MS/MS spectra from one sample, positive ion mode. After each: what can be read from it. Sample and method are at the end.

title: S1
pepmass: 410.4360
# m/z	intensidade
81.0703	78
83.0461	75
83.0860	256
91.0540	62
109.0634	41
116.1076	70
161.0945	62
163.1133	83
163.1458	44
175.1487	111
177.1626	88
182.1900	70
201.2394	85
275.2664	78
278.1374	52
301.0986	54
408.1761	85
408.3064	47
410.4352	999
Tentative formulas, best first: C27H56NO+ 0.54. If right, neutral C27H55NO, [M+H]+. Under C27H56NO+: assigned ions: 182.1900 C12H24N+, 177.1626 C13H21+, 116.1076 C6H14NO+, 83.0860 C6H11+, 81.0703 C6H9+. RT = 582 s

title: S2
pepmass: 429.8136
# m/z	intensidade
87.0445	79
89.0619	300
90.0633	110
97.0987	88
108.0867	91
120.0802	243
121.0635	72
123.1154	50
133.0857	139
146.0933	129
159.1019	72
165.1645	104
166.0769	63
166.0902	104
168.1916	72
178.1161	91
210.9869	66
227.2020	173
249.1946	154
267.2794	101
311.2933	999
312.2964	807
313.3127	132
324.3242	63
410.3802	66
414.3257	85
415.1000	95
Low-mass fragments fit 165.1645 C12H21+, 159.1019 C8H15O3+, 120.0802 C8H10N+, 87.0445 C4H7O2+. RT = 482 s

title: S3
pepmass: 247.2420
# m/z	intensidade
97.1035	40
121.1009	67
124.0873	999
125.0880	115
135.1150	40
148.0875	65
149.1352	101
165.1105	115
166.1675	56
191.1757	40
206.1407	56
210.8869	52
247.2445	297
Best ion formula, uncertain: C18H31+. A better scan would help confirm this. Some main peaks are unassigned, so the spectrum may be mixed. RT = 464 s

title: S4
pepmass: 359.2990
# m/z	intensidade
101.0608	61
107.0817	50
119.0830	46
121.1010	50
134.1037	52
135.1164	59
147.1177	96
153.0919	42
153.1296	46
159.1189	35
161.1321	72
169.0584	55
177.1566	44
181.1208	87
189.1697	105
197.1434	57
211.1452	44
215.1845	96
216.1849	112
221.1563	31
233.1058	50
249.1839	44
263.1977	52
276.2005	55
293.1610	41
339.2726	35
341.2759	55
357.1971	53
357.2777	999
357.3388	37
Low-mass fragments fit 135.1164 C10H15+. RT = 588 s

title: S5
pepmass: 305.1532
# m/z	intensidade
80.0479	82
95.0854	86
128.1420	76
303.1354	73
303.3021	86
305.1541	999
Best ion formula, uncertain: C16H22ClN4+. A better scan would help confirm this. RT = 569 s

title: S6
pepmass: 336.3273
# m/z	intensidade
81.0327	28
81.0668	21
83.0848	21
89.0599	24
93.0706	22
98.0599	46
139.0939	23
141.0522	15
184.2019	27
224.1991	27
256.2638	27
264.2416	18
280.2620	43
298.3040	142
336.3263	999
Low-mass fragments fit 93.0706 C7H9+, 89.0599 C4H9O2+, 83.0848 C6H11+. RT = 495 s

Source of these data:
Source: Homo sapiens
Mass spectrometer: maXis impact HD
This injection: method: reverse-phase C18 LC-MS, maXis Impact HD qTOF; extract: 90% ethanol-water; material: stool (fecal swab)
Project: American Gut Phase 1 - Metabolomics
Keywords: human, stool, fecal, metabolome
MassIVE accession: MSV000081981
